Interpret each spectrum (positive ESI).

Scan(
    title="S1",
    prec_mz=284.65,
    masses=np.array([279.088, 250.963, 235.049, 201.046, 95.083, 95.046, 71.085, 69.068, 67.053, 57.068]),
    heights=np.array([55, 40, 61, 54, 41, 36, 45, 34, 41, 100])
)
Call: No confident formula. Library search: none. Eluted at 25.2 min.

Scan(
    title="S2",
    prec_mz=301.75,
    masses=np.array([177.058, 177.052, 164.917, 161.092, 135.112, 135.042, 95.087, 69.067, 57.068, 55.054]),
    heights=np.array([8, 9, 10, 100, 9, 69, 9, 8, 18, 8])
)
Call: Small ions: 55.054 C4H7+. No confident formula. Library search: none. Eluted at 25.2 min.

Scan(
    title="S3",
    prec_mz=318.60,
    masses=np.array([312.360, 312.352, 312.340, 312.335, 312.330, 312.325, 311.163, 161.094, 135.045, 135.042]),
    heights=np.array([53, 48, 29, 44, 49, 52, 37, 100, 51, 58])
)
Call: No confident formula. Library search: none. Eluted at 25.2 min.

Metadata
Organism listed for the study: Water
Preparation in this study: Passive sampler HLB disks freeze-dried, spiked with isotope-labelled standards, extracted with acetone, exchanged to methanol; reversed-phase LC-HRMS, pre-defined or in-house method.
Material: river water passive sampler extract
Method: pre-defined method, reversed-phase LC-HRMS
Keywords: Network
